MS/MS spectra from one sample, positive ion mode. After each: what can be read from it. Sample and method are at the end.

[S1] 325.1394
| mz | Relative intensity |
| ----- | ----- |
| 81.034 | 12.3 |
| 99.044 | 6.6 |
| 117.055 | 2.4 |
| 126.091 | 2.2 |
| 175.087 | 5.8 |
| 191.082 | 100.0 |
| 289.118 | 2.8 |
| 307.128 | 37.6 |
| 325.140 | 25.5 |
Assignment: [M+H]+ of C15H20N2O6, probably Quinoxalinedione + 2Methyl +, Cc1cc2[nH]c(=O)c(=O)n(CC(O)C(O)C(O)CO)c2cc1C. Likely class: Diazanaphthalenes. Estimated probability 0.84. RT = 123 s.
Peak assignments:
- m/z 81.034 C5H5O+
- m/z 99.044 C5H7O2+
- m/z 175.087 C10H11N2O+
- m/z 191.082 C10H11N2O2+ from *n1c(=O)c(=O)[nH]c2cc(C)c(C)cc21
- m/z 307.128 C15H19N2O5+
- m/z 325.140 C15H21N2O6+ (precursor)
Ranked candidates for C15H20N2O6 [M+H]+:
- Quinoxalinedione + 2Methyl +, Cc1cc2[nH]c(=O)c(=O)n(CC(O)C(O)C(O)CO)c2cc1C 84%
- something else 16%

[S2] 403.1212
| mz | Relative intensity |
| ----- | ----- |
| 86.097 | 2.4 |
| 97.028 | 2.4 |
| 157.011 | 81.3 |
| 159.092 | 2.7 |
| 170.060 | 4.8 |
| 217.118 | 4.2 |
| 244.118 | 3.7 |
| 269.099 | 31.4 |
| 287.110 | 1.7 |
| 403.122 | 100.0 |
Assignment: C15H24NaO11+; most likely C15H24O11 as [M+Na]+. No structure assigned. This ion alone may not settle the call. Estimated probability 0.80. RT = 123 s.
Peak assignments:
- m/z 157.011 C4H6NaO5+
- m/z 269.099 C11H18NaO6+
- m/z 403.122 C15H24NaO11+ (precursor)

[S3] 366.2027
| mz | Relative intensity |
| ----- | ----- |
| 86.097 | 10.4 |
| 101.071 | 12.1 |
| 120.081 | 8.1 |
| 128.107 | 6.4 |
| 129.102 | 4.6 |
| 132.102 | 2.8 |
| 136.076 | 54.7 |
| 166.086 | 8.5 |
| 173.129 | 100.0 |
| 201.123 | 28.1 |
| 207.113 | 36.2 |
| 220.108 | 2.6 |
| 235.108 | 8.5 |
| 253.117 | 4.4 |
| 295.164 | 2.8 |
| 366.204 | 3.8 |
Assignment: [M+H]+ of C18H27N3O5; a weak lead is Thr-Val-Phe, CC(C)C(NC(=O)C(N)C(C)O)C(=O)NC(Cc1ccccc1)C(=O)O or something close to it. Likely class: Polypeptides. Estimated probability 0.58. RT = 126 s.
Peak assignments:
- m/z 86.097 C5H12N+
- m/z 101.071 C4H9N2O+
- m/z 120.081 C8H10N+
- m/z 128.107 C7H14NO+
- m/z 129.102 C6H13N2O+
- m/z 136.076 C8H10NO+
- m/z 166.086 C9H12NO2+
- m/z 173.129 C8H17N2O2+
- m/z 201.123 C9H17N2O3+
- m/z 207.113 C11H15N2O2+
- m/z 235.108 C12H15N2O3+
- m/z 253.117 C12H17N2O4+
- m/z 366.204 C18H28N3O5+ (precursor)
Ranked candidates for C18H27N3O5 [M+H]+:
- Thr-Val-Phe, CC(C)C(NC(=O)C(N)C(C)O)C(=O)NC(Cc1ccccc1)C(=O)O 58%
- Val-Thr-Phe, CC(C)C(N)C(=O)NC(C(=O)NC(Cc1ccccc1)C(=O)O)C(C)O 3%
- something else 39%

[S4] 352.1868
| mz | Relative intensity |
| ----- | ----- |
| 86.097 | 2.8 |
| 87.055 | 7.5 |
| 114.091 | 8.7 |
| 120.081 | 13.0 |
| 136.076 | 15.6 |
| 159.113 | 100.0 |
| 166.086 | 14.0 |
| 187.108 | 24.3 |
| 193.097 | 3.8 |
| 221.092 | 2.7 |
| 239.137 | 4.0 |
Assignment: C17H26N3O5+; most likely C17H25N3O5 as [M+H]+. No structure assigned. Estimated probability 0.99. RT = 127 s.
Peak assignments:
- m/z 87.055 C3H7N2O+
- m/z 114.091 C6H12NO+
- m/z 120.081 C8H10N+
- m/z 136.076 C8H10NO+
- m/z 159.113 C7H15N2O2+
- m/z 166.086 C9H12NO2+
- m/z 187.108 C8H15N2O3+
Ranked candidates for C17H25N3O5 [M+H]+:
- Ser-Val-Phe, CC(C)C(NC(=O)C(N)CO)C(=O)NC(Cc1ccccc1)C(=O)O 24%
- Val-Ser-Phe, CC(C)C(N)C(=O)NC(CO)C(=O)NC(Cc1ccccc1)C(=O)O 4%
- something else 72%

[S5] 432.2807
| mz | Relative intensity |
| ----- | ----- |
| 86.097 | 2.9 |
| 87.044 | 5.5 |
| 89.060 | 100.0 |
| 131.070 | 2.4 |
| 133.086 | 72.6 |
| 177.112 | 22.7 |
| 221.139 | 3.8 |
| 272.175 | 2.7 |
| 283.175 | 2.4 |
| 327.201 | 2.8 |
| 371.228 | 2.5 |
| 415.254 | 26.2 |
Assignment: [M+NH4]+ of C18H38O10, probably Nonaethylene glycol, OCCOCCOCCOCCOCCOCCOCCOCCOCCO. Likely class: Organooxygen compounds. Estimated probability 0.88. RT = 128 s.
Peak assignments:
- m/z 87.044 C4H7O2+
- m/z 89.060 C4H9O2+ from *CCOCCO
- m/z 133.086 C6H13O3+ from *CCOCCOCCO
- m/z 177.112 C8H17O4+ from *CCOCCOCCOCCO
- m/z 415.254 C18H39O10+
Ranked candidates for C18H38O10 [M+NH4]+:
- Nonaethylene glycol, OCCOCCOCCOCCOCCOCCOCCOCCOCCO 88%
- something else 12%

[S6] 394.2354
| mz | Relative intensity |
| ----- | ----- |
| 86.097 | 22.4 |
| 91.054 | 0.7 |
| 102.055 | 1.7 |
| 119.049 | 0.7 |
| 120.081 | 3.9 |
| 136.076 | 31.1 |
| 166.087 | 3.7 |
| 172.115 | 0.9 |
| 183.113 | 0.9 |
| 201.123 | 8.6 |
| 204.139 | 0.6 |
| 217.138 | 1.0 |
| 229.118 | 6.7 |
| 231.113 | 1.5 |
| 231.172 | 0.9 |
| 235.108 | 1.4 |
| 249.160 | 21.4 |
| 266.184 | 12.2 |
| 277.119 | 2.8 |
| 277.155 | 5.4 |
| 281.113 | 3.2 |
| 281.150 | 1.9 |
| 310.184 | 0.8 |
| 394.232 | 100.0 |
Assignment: [M+H]+ of C20H31N3O5; a weak lead is Ile-Tyr-Val, CCC(C)C(N)C(=O)NC(Cc1ccc(O)cc1)C(=O)NC(C(=O)O)C(C)C or something close to it. Estimated probability 0.52. RT = 131 s.
Peak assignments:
- m/z 86.097 C5H12N+
- m/z 102.055 C4H8NO2+
- m/z 120.081 C8H10N+
- m/z 136.076 C8H10NO+
- m/z 166.087 C9H12NO2+
- m/z 201.123 C9H17N2O3+
- m/z 229.118 C10H17N2O4+
- m/z 231.113 C13H15N2O2+
- m/z 235.108 C12H15N2O3+
- m/z 249.160 C14H21N2O2+
- m/z 277.119 C14H17N2O4+
- m/z 277.155 C15H21N2O3+
- m/z 281.113 C13H17N2O5+
- m/z 281.150 C14H21N2O4+
- m/z 394.232 C20H32N3O5+ (precursor)
Ranked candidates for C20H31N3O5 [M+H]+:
- Ile-Tyr-Val, CCC(C)C(N)C(=O)NC(Cc1ccc(O)cc1)C(=O)NC(C(=O)O)C(C)C 28%
- Tyr-Ile-Val, CCC(C)C(NC(=O)C(N)Cc1ccc(O)cc1)C(=O)NC(C(=O)O)C(C)C 5%
- Leu-Tyr-Val, CC(C)CC(N)C(=O)NC(Cc1ccc(O)cc1)C(=O)NC(C(=O)O)C(C)C 5%
- Tyr-Leu-Val, CC(C)CC(NC(=O)C(N)Cc1ccc(O)cc1)C(=O)NC(C(=O)O)C(C)C 4%
- something else 58%

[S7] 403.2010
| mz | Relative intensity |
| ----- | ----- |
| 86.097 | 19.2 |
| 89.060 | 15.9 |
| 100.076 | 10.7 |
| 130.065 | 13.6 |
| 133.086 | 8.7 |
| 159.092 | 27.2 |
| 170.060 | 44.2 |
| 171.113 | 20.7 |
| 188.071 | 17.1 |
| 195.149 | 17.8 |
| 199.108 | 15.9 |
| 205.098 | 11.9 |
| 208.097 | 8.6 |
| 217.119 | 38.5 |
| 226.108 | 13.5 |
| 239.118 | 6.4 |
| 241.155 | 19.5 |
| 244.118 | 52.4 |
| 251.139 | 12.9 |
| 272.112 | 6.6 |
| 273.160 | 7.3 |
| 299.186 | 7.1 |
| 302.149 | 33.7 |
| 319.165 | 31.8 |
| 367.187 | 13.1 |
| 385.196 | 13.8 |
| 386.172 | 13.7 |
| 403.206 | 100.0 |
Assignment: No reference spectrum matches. Ranked ion formulas (unconfirmed): C17H31N4O5S+, score 0.57. Top candidate: [M+H]+ of C17H30N4O5S. Assuming C17H31N4O5S+: fragments: 319.165 C17H23N2O4+, 302.149 C16H20N3O3+, 273.160 C16H21N2O2+, 251.139 C13H19N2O3+, 244.118 C11H18NO5+, 241.155 C12H21N2O3+, 226.108 C11H16NO4+, 217.119 C9H17N2O4+, 208.097 C11H14NO3+, 205.098 C11H13N2O2+, 199.108 C9H15N2O3+, 195.149 C11H19N2O+, 188.071 C11H10NO2+, 171.113 C8H15N2O2+, 159.092 C10H11N2+, 130.065 C9H8N+, 100.076 C5H10NO+, 86.097 C5H12N+. RT = 131 s

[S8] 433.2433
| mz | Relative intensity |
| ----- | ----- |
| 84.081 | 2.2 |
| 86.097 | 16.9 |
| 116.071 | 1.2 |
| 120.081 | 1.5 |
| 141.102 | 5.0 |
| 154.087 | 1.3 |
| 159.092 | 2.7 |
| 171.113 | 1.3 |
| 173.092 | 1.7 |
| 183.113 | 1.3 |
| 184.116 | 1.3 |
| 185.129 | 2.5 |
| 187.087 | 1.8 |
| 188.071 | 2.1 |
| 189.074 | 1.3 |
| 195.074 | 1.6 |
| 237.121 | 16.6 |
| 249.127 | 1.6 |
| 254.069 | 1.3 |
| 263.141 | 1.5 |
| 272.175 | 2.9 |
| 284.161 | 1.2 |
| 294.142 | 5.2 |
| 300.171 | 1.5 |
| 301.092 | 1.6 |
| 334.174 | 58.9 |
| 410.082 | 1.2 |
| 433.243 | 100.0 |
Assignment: C20H34N4NaO5+; most likely C20H34N4O5 as [M+Na]+. No structure assigned. Estimated probability 0.85. RT = 132 s.
Peak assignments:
- m/z 86.097 C5H12N+
- m/z 141.102 C7H13N2O+
- m/z 159.092 C10H11N2+
- m/z 237.121 C10H18N2NaO3+
- m/z 272.175 C16H22N3O+
- m/z 294.142 C12H21N3NaO4+
- m/z 334.174 C15H25N3NaO4+
- m/z 433.243 C20H34N4NaO5+ (precursor)

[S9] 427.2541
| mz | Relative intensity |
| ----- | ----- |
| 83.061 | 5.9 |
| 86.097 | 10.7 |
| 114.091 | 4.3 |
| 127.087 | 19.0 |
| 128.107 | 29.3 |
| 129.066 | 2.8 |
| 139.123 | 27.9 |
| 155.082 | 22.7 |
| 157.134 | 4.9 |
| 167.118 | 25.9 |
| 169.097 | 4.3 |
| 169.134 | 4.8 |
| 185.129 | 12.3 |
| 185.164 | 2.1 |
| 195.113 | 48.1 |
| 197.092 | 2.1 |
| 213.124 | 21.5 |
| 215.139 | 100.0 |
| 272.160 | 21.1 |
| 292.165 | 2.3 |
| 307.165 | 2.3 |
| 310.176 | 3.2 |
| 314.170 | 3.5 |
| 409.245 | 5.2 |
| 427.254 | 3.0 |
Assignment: C20H35N4O6+; most likely C20H34N4O6 as [M+H]+. No structure assigned. Estimated probability 0.82. RT = 132 s.
Peak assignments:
- m/z 83.061 C4H7N2+
- m/z 86.097 C5H12N+
- m/z 114.091 C6H12NO+
- m/z 127.087 C6H11N2O+
- m/z 128.107 C7H14NO+
- m/z 139.123 C8H15N2+
- m/z 155.082 C7H11N2O2+
- m/z 157.134 C8H17N2O+
- m/z 167.118 C9H15N2O+
- m/z 169.097 C8H13N2O2+
- m/z 169.134 C9H17N2O+
- m/z 185.129 C9H17N2O2+
- m/z 195.113 C10H15N2O2+
- m/z 213.124 C10H17N2O3+
- m/z 215.139 C10H19N2O3+
- m/z 272.160 C12H22N3O4+
- m/z 409.245 C20H33N4O5+
- m/z 427.254 C20H35N4O6+ (precursor)

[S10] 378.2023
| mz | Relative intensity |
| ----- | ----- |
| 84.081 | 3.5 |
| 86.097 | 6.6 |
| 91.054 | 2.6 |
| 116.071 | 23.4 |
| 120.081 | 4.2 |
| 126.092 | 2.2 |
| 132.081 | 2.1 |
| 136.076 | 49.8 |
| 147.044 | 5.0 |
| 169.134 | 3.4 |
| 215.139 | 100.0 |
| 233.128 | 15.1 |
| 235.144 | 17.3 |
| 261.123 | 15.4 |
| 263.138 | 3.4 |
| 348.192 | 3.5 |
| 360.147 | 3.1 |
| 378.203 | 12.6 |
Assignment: [M+H]+ of C19H27N3O5; a weak lead is Tyr-Pro-Val, CC(C)C(NC(=O)C1CCCN1C(=O)C(N)Cc1ccc(O)cc1)C(=O)O or something close to it. Estimated probability 0.70. RT = 132 s.
Peak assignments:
- m/z 86.097 C5H12N+
- m/z 116.071 C5H10NO2+
- m/z 120.081 C8H10N+
- m/z 136.076 C8H10NO+
- m/z 147.044 C9H7O2+
- m/z 215.139 C10H19N2O3+
- m/z 233.128 C13H17N2O2+
- m/z 235.144 C13H19N2O2+
- m/z 261.123 C14H17N2O3+
- m/z 378.203 C19H28N3O5+ (precursor)
Ranked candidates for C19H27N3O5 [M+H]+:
- Tyr-Pro-Val, CC(C)C(NC(=O)C1CCCN1C(=O)C(N)Cc1ccc(O)cc1)C(=O)O 70%
- something else 30%

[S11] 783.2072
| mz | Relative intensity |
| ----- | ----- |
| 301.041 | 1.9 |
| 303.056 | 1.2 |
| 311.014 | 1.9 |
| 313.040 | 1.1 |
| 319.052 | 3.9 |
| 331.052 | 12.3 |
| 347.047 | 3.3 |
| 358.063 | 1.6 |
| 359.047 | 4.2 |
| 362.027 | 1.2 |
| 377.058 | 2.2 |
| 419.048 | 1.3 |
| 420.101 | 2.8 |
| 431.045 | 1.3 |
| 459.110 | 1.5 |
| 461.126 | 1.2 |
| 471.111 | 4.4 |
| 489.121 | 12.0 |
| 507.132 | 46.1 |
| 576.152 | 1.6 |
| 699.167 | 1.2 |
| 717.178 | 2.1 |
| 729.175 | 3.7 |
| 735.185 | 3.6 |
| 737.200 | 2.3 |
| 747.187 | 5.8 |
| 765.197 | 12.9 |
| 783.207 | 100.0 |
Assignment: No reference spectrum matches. No confident formula. Neutral losses: H2O to 765.197, 2 H2O to 747.187. RT = 133 s

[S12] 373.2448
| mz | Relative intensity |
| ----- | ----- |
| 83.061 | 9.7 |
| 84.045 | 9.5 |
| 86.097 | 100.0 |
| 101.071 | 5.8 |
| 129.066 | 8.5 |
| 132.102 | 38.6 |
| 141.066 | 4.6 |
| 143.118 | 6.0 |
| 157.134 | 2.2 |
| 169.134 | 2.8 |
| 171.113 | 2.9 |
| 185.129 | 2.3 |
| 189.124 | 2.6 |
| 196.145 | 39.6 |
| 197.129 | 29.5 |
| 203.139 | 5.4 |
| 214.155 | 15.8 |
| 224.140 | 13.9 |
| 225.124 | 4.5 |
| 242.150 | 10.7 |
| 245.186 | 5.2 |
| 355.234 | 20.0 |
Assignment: [M+H]+ of C17H32N4O5; a weak lead is Gln-Leu-Ile, CCC(C)C(NC(=O)C(CC(C)C)NC(=O)C(N)CCC(N)=O)C(=O)O or something close to it. Likely class: Carboxylic acids and derivatives. Estimated probability 0.51. RT = 133 s.
Peak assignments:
- m/z 83.061 C4H7N2+
- m/z 84.045 C4H6NO+
- m/z 86.097 C5H12N+
- m/z 101.071 C4H9N2O+
- m/z 129.066 C5H9N2O2+
- m/z 132.102 C6H14NO2+
- m/z 141.066 C6H9N2O2+
- m/z 143.118 C7H15N2O+
- m/z 196.145 C10H18N3O+
- m/z 197.129 C10H17N2O2+
- m/z 203.139 C9H19N2O3+
- m/z 214.155 C10H20N3O2+
- m/z 224.140 C11H18N3O2+
- m/z 225.124 C11H17N2O3+
- m/z 242.150 C11H20N3O3+
- m/z 245.186 C12H25N2O3+
- m/z 355.234 C17H31N4O4+

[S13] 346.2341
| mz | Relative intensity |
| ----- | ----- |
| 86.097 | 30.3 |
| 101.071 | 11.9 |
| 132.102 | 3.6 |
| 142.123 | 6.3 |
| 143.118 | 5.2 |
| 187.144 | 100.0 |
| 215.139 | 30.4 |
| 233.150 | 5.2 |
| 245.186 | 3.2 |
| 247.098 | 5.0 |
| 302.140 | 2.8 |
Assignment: [M+H]+ of C16H31N3O5; a weak lead is Thr-Ile-Leu, CCC(C)C(NC(=O)C(N)C(C)O)C(=O)NC(CC(C)C)C(=O)O or something close to it. Likely class: Polypeptides. Estimated probability 0.51. RT = 136 s.
Peak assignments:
- m/z 86.097 C5H12N+
- m/z 101.071 C4H9N2O+
- m/z 142.123 C8H16NO+
- m/z 143.118 C7H15N2O+
- m/z 187.144 C9H19N2O2+
- m/z 215.139 C10H19N2O3+
- m/z 233.150 C10H21N2O4+
Ranked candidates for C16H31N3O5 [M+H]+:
- Thr-Ile-Leu, CCC(C)C(NC(=O)C(N)C(C)O)C(=O)NC(CC(C)C)C(=O)O 9%
- Thr-Ile-Ile, CCC(C)C(NC(=O)C(NC(=O)C(N)C(C)O)C(C)CC)C(=O)O 5%
- Thr-Leu-Leu, CC(C)CC(NC(=O)C(CC(C)C)NC(=O)C(N)C(C)O)C(=O)O 5%
- Thr-Leu-Ile, CCC(C)C(NC(=O)C(CC(C)C)NC(=O)C(N)C(C)O)C(=O)O 4%
- something else 77%

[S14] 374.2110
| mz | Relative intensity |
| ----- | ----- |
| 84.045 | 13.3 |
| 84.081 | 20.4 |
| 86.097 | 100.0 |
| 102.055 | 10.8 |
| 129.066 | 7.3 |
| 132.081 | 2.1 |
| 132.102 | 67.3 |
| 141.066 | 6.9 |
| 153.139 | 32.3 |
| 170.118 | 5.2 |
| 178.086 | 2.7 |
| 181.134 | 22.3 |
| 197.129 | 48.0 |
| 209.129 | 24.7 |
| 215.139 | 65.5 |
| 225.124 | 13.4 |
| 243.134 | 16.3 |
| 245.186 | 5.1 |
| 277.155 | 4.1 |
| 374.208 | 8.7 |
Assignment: Ion formula probably C17H32N3O4S+. This ion alone may not settle the call. Estimated probability 0.84. RT = 137 s.
Peak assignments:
- m/z 84.045 C4H6NO+
- m/z 84.081 C5H10N+
- m/z 86.097 C5H12N+
- m/z 102.055 C4H8NO2+
- m/z 129.066 C5H9N2O2+
- m/z 132.102 C6H14NO2+
- m/z 141.066 C6H9N2O2+
- m/z 153.139 C9H17N2+
- m/z 170.118 C9H16NO2+
- m/z 181.134 C10H17N2O+
- m/z 197.129 C10H17N2O2+
- m/z 209.129 C11H17N2O2+
- m/z 215.139 C10H19N2O3+
- m/z 225.124 C11H17N2O3+
- m/z 243.134 C11H19N2O4+
- m/z 245.186 C12H25N2O3+
- m/z 277.155 C15H21N2O3+
- m/z 374.208 C17H32N3O4S+ (precursor)

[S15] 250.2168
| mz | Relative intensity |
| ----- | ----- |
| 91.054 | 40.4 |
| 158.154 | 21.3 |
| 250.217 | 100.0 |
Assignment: C16H28NO+; most likely C16H28NO as [M]+. No structure assigned. Likely class: Benzene and substituted derivatives. Estimated probability 0.86. RT = 138 s.
Peak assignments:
- m/z 91.054 C7H7+
- m/z 158.154 C9H20NO+
- m/z 250.217 C16H28NO+ (precursor)
Ranked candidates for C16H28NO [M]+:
- C[N+](C)(CCCCCCCO)Cc1ccccc1 (in silico) 21%
- something else 79%

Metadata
Species: Amycolatopsis
Instrument: Q-Exactive
Preparation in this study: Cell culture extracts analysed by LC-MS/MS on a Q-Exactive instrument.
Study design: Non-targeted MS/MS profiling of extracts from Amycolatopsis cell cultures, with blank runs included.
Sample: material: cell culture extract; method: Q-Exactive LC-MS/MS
Dataset: Amycolatopsis Extracts
MassIVE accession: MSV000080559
